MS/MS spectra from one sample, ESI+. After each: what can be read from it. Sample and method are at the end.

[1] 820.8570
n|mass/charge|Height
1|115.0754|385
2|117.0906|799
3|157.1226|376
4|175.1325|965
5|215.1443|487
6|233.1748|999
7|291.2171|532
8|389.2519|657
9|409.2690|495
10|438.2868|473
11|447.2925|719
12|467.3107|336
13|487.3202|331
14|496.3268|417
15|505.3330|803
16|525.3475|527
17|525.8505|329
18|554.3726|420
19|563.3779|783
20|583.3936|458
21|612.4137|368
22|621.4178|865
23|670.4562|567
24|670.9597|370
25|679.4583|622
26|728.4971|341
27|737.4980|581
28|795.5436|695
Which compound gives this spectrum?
Low-mass fragments fit 157.1226 C9H17O2+, 115.0754 C6H11O2+. No formula scored well. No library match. Eluted at 10.1 min.

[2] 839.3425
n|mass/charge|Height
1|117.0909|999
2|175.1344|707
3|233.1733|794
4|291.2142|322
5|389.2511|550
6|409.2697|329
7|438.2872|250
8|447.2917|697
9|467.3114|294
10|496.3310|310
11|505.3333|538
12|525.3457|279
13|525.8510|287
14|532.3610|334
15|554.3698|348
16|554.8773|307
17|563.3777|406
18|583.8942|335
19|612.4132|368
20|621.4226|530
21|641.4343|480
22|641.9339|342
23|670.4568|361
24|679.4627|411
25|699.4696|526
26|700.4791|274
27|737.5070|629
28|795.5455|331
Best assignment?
Low-mass fragments fit 117.0909 C6H13O2+. No formula scored well. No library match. Eluted at 10.9 min.

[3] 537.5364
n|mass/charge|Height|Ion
1|123.0484|23|
2|175.0334|27|
3|176.0649|22|
4|281.2954|261|C18H37N2+
5|282.2796|999|C18H36NO+
6|283.2834|276|
7|299.3065|208|C18H39N2O+
8|300.3022|37|
9|537.5432|27|
Annotation?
Tentatively N-[2-(hexadecanoylamino)ethyl]hexadecanamide, CCCCCCCCCCCCCCCC(=O)NCCNC(=O)CCCCCCCCCCCCCCC or a related isomer (C34H68N2O2, [M+H]+). Eluted at 11.2 min.
Ranked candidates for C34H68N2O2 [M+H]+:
N-[2-(hexadecanoylamino)ethyl]hexadecanamide, CCCCCCCCCCCCCCCC(=O)NCCNC(=O)CCCCCCCCCCCCCCC: 0.68
something else: 0.32

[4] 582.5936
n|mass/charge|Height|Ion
1|90.9752|31|
2|132.9860|28|
3|138.9137|53|
4|158.0286|39|
5|176.0703|30|
6|184.8877|25|
7|194.1287|27|
8|197.0653|35|
9|215.1261|25|
10|217.0809|38|
11|218.9251|43|
12|254.2509|75|
13|281.0700|37|
14|281.2925|223|
15|282.2799|999|C18H36NO+
16|283.2841|173|
17|284.2814|33|
18|299.3054|446|C18H39N2O+
19|299.3733|30|
20|300.3103|60|
21|417.2671|33|
22|457.2788|25|
23|537.5405|126|
24|538.5345|48|
25|580.4984|49|
Annotation?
Tentatively N-[2-(hexadecanoylamino)ethyl]octadecanamide, CCCCCCCCCCCCCCCCCC(=O)NCCNC(=O)CCCCCCCCCCCCCCC or a related isomer (C36H72N2O2, [M+NH4]+). Eluted at 11.2 min.
Ranked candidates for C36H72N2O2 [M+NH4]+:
N-[2-(hexadecanoylamino)ethyl]octadecanamide, CCCCCCCCCCCCCCCCCC(=O)NCCNC(=O)CCCCCCCCCCCCCCC: 0.70
something else: 0.30

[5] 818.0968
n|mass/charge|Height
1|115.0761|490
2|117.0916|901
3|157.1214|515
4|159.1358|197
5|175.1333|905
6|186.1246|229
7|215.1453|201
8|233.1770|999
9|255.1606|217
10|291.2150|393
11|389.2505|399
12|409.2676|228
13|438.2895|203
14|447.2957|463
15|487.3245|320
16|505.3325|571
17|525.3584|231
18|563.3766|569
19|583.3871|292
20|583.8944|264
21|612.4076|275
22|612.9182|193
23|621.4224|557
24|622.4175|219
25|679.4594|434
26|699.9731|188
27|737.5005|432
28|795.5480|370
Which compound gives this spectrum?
Low-mass fragments fit 117.0916 C6H13O2+, 115.0761 C6H11O2+. No formula scored well. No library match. Eluted at 10.0 min.

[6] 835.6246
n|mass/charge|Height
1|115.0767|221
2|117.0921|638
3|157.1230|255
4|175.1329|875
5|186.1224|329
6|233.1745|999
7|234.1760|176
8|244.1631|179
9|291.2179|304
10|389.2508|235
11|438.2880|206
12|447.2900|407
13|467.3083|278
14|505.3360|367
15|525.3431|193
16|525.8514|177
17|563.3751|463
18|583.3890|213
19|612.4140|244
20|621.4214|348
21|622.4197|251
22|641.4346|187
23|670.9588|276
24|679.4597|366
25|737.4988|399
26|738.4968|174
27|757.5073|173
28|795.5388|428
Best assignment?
Low-mass fragments fit 157.1230 C9H17O2+. No formula scored well. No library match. Eluted at 11.5 min.

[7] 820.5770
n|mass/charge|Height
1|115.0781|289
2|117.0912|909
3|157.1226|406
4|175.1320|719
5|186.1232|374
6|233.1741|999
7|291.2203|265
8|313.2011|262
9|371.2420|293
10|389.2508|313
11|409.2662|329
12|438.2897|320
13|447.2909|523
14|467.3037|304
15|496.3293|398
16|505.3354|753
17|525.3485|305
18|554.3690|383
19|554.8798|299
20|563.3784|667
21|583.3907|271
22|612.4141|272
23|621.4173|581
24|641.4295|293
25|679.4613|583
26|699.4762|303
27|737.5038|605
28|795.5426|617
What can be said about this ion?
Low-mass fragments fit 157.1226 C9H17O2+, 117.0912 C6H13O2+. No formula scored well. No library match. Eluted at 10.1 min.

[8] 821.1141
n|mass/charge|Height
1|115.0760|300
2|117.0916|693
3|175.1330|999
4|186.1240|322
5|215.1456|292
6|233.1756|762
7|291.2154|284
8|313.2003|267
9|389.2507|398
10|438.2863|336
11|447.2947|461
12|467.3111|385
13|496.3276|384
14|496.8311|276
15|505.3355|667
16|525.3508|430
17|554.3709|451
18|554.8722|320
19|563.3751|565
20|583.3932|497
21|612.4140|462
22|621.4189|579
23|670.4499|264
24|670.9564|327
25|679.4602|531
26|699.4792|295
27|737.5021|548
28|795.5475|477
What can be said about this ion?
Low-mass fragments fit 117.0916 C6H13O2+, 115.0760 C6H11O2+. No formula scored well. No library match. Eluted at 10.5 min.

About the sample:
Species: Mus musculus
Mass spectrometer: impact
Extract: methanol-water (1:1)
Method: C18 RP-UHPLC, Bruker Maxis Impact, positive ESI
Material: caecum tissue
Health: healthy
Study: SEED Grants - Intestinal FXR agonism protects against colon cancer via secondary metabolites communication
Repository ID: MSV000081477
